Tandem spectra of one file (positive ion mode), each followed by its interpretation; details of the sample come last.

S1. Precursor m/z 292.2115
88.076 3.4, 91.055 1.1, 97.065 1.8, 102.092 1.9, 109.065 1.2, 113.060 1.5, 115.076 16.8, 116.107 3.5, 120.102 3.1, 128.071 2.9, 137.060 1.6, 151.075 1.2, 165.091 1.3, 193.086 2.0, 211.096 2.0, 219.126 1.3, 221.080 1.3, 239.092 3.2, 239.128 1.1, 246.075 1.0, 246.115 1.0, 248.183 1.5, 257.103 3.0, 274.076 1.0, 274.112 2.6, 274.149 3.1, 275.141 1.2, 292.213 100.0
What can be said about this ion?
Tentative composition C14H30NO5+. Another ion of the same compound would help confirm this. RT = 163 s.
Peak formulas, by exact mass: 88.076 = C4H10NO+; 91.055 = C7H7+; 97.065 = C6H9O+; 102.092 = C5H12NO+; 109.065 = C7H9O+; 113.060 = C6H9O2+; 115.076 = C6H11O2+; 116.107 = C6H14NO+; 120.102 = C5H14NO2+; 128.071 = C6H10NO2+; 137.060 = C8H9O2+; 151.075 = C9H11O2+; 292.213 = C14H30NO5+ (precursor)

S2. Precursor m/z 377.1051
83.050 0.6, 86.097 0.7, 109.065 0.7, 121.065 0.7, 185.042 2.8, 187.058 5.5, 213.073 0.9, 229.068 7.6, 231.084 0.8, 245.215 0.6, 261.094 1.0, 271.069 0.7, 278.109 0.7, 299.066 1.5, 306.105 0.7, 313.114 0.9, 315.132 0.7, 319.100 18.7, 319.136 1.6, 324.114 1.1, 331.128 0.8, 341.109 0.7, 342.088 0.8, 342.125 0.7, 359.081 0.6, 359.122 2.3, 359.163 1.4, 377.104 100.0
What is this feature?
Ion C13H22NaO11+, likely [M+Na]+ of C13H22O11; structure open. Another ion of the same compound would help confirm this. RT = 159 s.
Peak formulas, by exact mass: 185.042 = C6H10NaO5+; 187.058 = C6H12NaO5+; 213.073 = C8H14NaO5+; 229.068 = C8H14NaO6+; 231.084 = C8H16NaO6+; 313.114 = C11H21O10+ (loss of C2HNaO); 319.100 = C11H20NaO9+ (loss of C2H2O2); 377.104 = C13H22NaO11+ (precursor)

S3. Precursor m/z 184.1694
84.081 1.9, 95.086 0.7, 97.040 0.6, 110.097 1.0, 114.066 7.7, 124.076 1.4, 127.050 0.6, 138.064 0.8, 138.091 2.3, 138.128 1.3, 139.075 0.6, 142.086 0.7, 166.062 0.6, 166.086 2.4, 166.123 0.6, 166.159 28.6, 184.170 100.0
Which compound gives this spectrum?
Ion C11H22NO+, likely [M+H]+ of C11H21NO; structure open. RT = 160 s.
Peak formulas, by exact mass: 84.081 = C5H10N+; 138.128 = C9H16N+ (loss of C2H6O); 166.159 = C11H20N+ (loss of H2O); 184.170 = C11H22NO+ (precursor)

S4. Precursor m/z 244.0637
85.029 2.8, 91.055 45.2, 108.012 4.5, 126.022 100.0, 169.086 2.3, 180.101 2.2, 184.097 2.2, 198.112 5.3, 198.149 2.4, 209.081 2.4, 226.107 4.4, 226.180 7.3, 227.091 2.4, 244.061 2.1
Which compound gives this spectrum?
[M+H]+ of C10H13NO4S; best candidate, uncertain: phenylacetyltaurine, O=C(Cc1ccccc1)NCCS(=O)(=O)O. RT = 157 s.
Peak formulas, by exact mass: 91.055 = C7H7+; 108.012 = C2H6NO2S+; 126.022 = C2H8NO3S+; 244.061 = C10H14NO4S+ (precursor)
Candidates for C10H13NO4S [M+H]+, with the chance of each: phenylacetyltaurine, O=C(Cc1ccccc1)NCCS(=O)(=O)O: 0.64; none of these: 0.36

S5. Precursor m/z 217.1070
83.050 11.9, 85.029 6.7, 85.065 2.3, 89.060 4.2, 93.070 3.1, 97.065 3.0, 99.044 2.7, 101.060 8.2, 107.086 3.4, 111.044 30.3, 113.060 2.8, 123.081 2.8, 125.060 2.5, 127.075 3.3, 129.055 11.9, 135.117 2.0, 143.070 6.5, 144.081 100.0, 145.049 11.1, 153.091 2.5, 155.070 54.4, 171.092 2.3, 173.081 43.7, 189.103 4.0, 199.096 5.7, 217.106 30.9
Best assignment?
Tentative composition C10H17O5+. RT = 200 s.
Peak formulas, by exact mass: 83.050 = C5H7O+; 85.029 = C4H5O2+; 89.060 = C4H9O2+; 101.060 = C5H9O2+; 111.044 = C6H7O2+; 129.055 = C6H9O3+ (loss of C4H8O2); 143.070 = C7H11O3+ (loss of C3H6O2); 145.049 = C6H9O4+ (loss of C4H8O); 155.070 = C8H11O3+ (loss of C2H6O2); 173.081 = C8H13O4+ (loss of C2H4O); 199.096 = C10H15O4+ (loss of H2O); 217.106 = C10H17O5+ (precursor)

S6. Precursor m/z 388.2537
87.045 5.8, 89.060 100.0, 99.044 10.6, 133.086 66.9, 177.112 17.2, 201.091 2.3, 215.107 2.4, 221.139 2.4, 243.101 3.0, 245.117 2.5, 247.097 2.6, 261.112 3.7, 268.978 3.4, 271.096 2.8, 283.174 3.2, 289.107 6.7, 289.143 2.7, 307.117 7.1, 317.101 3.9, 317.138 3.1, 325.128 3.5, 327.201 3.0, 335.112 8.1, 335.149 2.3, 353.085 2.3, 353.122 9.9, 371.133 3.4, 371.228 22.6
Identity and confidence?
[M+NH4]+ of C16H34O9; best candidate, uncertain: Octaethylene glycol, OCCOCCOCCOCCOCCOCCOCCOCCO. Class: Organooxygen compounds. RT = 198 s.
Peak formulas, by exact mass: 87.045 = C4H7O2+; 89.060 = C4H9O2+; 99.044 = C5H7O2+; 133.086 = C6H13O3+; 177.112 = C8H17O4+; 371.228 = C16H35O9+ (loss of NH3)
Candidates for C16H34O9 [M+NH4]+, with the chance of each: Octaethylene glycol, OCCOCCOCCOCCOCCOCCOCCOCCO: 0.61; none of these: 0.39

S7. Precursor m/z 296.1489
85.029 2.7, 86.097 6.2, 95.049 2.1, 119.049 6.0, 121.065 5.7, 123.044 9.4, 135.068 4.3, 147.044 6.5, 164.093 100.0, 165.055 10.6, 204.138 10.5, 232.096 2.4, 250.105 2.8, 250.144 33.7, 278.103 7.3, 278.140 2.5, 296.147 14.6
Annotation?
Ion C15H22NO5+, likely [M+H]+ of C15H21NO5; structure open. RT = 140 s

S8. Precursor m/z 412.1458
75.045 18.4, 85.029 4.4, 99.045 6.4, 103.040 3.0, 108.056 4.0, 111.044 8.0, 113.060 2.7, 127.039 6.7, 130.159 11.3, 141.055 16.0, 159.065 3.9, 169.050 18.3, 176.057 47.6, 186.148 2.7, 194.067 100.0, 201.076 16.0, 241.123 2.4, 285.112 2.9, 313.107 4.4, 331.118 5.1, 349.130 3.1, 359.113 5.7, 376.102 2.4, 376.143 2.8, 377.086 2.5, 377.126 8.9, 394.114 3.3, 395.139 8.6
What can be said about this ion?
Fragments with one fitting formula: 169.050 C8H9O4+, 141.055 C7H9O3+, 130.159 C8H20N+, 127.039 C6H7O3+, 111.044 C6H7O2+, 99.045 C5H7O2+. RT = 169 s

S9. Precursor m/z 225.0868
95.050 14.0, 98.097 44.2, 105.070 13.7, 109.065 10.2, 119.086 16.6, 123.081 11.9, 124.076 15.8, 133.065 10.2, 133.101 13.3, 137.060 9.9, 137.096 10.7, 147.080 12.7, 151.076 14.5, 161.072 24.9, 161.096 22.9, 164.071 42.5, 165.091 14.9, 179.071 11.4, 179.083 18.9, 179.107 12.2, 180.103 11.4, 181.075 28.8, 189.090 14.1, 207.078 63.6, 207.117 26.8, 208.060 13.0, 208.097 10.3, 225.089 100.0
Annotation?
Ion C10H13N2O4+, likely [M+H]+ of C10H12N2O4; structure open. RT = 185 s.
Peak formulas, by exact mass: 95.050 = C6H7O+; 105.070 = C8H9+; 109.065 = C7H9O+; 119.086 = C9H11+; 123.081 = C8H11O+; 124.076 = C7H10NO+; 133.065 = C9H9O+ (loss of CH4N2O3); 137.060 = C8H9O2+ (loss of C2H4N2O2); 137.096 = C9H13O+ (loss of CN2O3); 151.076 = C9H11O2+ (loss of CH2N2O2); 161.072 = C9H9N2O+ (loss of CH2O2 + H2O); 164.071 = C9H10NO2+ (loss of CH3NO2); 207.078 = C10H11N2O3+ (loss of H2O); 208.060 = C10H10NO4+ (loss of NH3); 225.089 = C10H13N2O4+ (precursor)

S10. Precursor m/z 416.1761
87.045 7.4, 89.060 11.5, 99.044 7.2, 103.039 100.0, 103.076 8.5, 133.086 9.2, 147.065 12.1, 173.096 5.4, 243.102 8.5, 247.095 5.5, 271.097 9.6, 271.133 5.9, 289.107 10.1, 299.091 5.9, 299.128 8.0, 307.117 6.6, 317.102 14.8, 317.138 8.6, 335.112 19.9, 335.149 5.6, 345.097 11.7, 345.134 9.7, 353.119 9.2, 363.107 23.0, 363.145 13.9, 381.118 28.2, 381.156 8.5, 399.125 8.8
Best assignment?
Fragments with one fitting formula: 147.065 C6H11O4+, 133.086 C6H13O3+, 103.076 C5H11O2+, 103.039 C4H7O3+, 99.044 C5H7O2+, 89.060 C4H9O2+, 87.045 C4H7O2+. RT = 198 s

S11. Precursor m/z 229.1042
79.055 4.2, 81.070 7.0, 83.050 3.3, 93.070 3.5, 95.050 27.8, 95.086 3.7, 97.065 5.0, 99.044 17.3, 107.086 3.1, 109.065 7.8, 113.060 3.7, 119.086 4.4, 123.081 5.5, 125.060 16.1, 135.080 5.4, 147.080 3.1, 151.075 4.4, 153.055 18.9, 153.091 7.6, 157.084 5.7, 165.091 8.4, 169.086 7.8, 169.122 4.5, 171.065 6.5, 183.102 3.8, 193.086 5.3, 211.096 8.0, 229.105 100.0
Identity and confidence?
Tentative composition C9H18NaO5+. This spectrum alone may not be enough to confirm it. RT = 200 s.
Peak formulas, by exact mass: 79.055 = C6H7+; 81.070 = C6H9+; 83.050 = C5H7O+; 93.070 = C7H9+; 95.050 = C6H7O+; 95.086 = C7H11+; 97.065 = C6H9O+; 99.044 = C5H7O2+; 107.086 = C8H11+; 109.065 = C7H9O+; 113.060 = C6H9O2+; 119.086 = C9H11+; 123.081 = C8H11O+; 125.060 = C7H9O2+; 135.080 = C9H11O+ (loss of H7NaO4); 151.075 = C9H11O2+ (loss of H7NaO3); 153.091 = C9H13O2+ (loss of H5NaO3); 157.084 = C6H14NaO3+ (loss of C3H4O2); 169.086 = C9H13O3+ (loss of H5NaO2); 229.105 = C9H18NaO5+ (precursor)

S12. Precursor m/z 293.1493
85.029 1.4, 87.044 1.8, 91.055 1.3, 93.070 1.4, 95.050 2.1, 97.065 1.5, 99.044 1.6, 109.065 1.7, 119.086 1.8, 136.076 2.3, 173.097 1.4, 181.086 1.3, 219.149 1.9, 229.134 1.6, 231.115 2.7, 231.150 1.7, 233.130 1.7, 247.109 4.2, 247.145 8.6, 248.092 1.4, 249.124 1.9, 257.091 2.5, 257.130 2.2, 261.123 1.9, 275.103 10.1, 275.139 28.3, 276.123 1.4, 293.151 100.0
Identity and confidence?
Ion C15H21N2O4+, likely [M+H]+ of C15H20N2O4; structure open. RT = 140 s.
Peak formulas, by exact mass: 85.029 = C4H5O2+; 87.044 = C4H7O2+; 91.055 = C7H7+; 93.070 = C7H9+; 95.050 = C6H7O+; 97.065 = C6H9O+; 99.044 = C5H7O2+; 109.065 = C7H9O+; 119.086 = C9H11+; 136.076 = C8H10NO+; 173.097 = C12H13O+; 181.086 = C10H13O3+; 219.149 = C13H19N2O+ (loss of C2H2O3); 229.134 = C14H17N2O+ (loss of CH2O2 + H2O); 231.150 = C14H19N2O+ (loss of CH2O3); 233.130 = C13H17N2O2+ (loss of C2H4O2); 247.145 = C14H19N2O2+ (loss of CH2O2); 248.092 = C13H14NO4+ (loss of C2H7N); 249.124 = C13H17N2O3+ (loss of C2H4O); 257.130 = C15H17N2O2+ (loss of 2 H2O); 261.123 = C14H17N2O3+ (loss of CH4O); 275.139 = C15H19N2O3+ (loss of H2O); 276.123 = C15H18NO4+ (loss of NH3); 293.151 = C15H21N2O4+ (precursor)

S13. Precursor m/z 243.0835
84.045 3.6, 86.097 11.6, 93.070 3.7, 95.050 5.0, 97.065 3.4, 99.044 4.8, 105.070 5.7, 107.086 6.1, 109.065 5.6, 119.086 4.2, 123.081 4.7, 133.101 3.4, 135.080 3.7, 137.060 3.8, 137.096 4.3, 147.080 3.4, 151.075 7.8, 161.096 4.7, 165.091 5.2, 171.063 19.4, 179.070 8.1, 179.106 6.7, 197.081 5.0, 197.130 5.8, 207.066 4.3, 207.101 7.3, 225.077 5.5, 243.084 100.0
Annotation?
Fragments with one fitting formula: 119.086 C9H11+, 105.070 C8H9+, 99.044 C5H7O2+, 97.065 C6H9O+, 93.070 C7H9+. RT = 196 s

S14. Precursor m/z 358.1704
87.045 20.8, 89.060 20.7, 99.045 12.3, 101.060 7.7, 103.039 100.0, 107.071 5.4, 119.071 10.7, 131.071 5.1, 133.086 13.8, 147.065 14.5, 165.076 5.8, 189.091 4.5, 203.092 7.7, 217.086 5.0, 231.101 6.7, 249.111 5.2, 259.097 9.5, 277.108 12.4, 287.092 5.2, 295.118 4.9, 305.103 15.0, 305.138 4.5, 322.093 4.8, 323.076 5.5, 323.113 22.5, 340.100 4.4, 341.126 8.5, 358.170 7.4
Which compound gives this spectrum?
Formula candidates: C13H28NO10+ (score 0.62, explains 57%). The first would be C13H24O10 as [M+NH4]+. If C13H28NO10+: peaks explained: 189.091 C12H13O2+, 165.076 C6H13O5+, 147.065 C6H11O4+, 133.086 C6H13O3+, 131.071 C6H11O3+, 119.071 C5H11O3+, 107.071 C4H11O3+, 103.039 C4H7O3+, 101.060 C5H9O2+, 99.045 C5H7O2+, 89.060 C4H9O2+, 87.045 C4H7O2+. RT = 165 s

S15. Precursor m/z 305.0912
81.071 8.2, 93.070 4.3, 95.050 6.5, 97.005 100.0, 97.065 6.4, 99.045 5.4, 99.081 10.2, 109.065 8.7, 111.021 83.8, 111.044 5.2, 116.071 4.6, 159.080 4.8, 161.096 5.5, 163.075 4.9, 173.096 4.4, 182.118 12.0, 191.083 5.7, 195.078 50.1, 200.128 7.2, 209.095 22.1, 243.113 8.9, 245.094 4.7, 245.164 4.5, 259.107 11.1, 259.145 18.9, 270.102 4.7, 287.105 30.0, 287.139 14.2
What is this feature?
Tentative composition C9H23O7P2+. Class: Organic phosphonic acids and derivatives. RT = 150 s.
Peak formulas, by exact mass: 81.071 = C6H9+; 93.070 = C7H9+; 95.050 = C6H7O+; 97.005 = CH6O3P+; 97.065 = C6H9O+; 99.045 = C5H7O2+; 99.081 = C6H11O+; 109.065 = C7H9O+; 111.021 = C2H8O3P+; 111.044 = C6H7O2+; 191.083 = C8H16O3P+; 195.078 = C7H16O4P+; 209.095 = C8H18O4P+ (loss of CH5O3P)

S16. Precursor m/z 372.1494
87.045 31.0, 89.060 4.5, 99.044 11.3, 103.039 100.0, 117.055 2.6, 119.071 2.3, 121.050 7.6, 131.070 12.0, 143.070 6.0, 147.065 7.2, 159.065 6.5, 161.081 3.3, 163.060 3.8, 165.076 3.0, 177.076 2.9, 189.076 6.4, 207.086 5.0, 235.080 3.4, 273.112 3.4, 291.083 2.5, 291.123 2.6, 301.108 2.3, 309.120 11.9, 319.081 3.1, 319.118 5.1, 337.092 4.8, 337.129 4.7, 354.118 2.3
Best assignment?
Ion C13H26NO11+, likely [M+NH4]+ of C13H22O11; structure open. RT = 159 s.
Peak formulas, by exact mass: 87.045 = C4H7O2+; 89.060 = C4H9O2+; 99.044 = C5H7O2+; 103.039 = C4H7O3+; 121.050 = C4H9O4+; 131.070 = C6H11O3+; 143.070 = C7H11O3+; 147.065 = C6H11O4+; 159.065 = C7H11O4+; 189.076 = C8H13O5+; 207.086 = C8H15O6+

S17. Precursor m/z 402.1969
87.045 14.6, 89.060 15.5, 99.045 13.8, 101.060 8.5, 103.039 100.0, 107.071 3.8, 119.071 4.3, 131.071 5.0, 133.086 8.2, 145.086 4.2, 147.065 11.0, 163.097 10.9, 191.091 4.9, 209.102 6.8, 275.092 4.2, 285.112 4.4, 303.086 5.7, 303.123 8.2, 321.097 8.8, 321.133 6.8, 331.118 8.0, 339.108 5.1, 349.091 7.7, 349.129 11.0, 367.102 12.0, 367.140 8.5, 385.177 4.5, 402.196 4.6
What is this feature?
Tentative composition C15H32NO11+. RT = 188 s.
Peak formulas, by exact mass: 87.045 = C4H7O2+; 89.060 = C4H9O2+; 99.045 = C5H7O2+; 101.060 = C5H9O2+; 103.039 = C4H7O3+; 119.071 = C5H11O3+; 131.071 = C6H11O3+; 133.086 = C6H13O3+; 145.086 = C7H13O3+; 147.065 = C6H11O4+; 163.097 = C7H15O4+; 191.091 = C8H15O5+; 209.102 = C8H17O6+; 402.196 = C15H32NO11+ (precursor)

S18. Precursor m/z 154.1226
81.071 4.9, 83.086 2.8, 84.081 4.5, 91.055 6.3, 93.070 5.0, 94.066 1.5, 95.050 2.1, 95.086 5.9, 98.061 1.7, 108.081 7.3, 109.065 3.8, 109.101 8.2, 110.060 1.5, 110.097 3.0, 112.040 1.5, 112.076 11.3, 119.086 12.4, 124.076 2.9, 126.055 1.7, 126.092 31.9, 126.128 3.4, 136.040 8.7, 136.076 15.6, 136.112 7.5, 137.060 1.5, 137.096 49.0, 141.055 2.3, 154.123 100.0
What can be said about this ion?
[M+H-H2O]+ of C9H17NO2; best candidate, uncertain: gabapentin, NCC1(CC(=O)O)CCCCC1. Another ion of the same compound would help confirm this. RT = 166 s.
Peak formulas, by exact mass: 81.071 = C6H9+ (loss of C3H7NO); 83.086 = C6H11+ (loss of C3H5NO); 84.081 = C5H10N+ (loss of C4H6O); 91.055 = C7H7+ (loss of C2H9NO); 93.070 = C7H9+ (loss of C2H7NO); 95.050 = C6H7O+ (loss of C3H9N); 95.086 = C7H11+ (loss of C2H5NO); 108.081 = C7H10N+ (loss of C2H6O); 109.065 = C7H9O+ (loss of C2H7N); 109.101 = C8H13+ (loss of CH3NO); 110.097 = C7H12N+ (loss of C2H4O); 112.076 = C6H10NO+ (loss of C3H6); 119.086 = C9H11+ (loss of H2O + NH3); 124.076 = C7H10NO+ (loss of C2H6); 126.092 = C7H12NO+ (loss of C2H4); 126.128 = C8H16N+ (loss of CO); 136.112 = C9H14N+ (loss of H2O); 137.096 = C9H13O+ (loss of NH3); 154.123 = C9H16NO+ (precursor)

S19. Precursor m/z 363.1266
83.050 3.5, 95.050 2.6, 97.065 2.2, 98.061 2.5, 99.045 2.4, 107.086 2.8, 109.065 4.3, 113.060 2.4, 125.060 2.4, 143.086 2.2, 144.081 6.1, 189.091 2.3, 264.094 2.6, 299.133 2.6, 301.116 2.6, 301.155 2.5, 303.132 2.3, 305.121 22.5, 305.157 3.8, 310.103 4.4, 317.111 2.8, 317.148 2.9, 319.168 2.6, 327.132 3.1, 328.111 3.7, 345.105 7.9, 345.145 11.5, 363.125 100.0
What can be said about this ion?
Fragments with one fitting formula: 144.081 C10H10N+, 143.086 C11H11+, 125.060 C7H9O2+, 109.065 C7H9O+, 107.086 C8H11+, 99.045 C5H7O2+, 97.065 C6H9O+, 95.050 C6H7O+. RT = 166 s

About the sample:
Source given for the study: environmental samples
Acquired on: Q Exactive
Sample: setting: nearshore; depth (m): 11; material: seawater dissolved organic matter; method: C18 reverse phase, Q Exactive; extract: solid phase extraction (PPL), methanol elution
Dataset: DOM samples from Aruba 2019
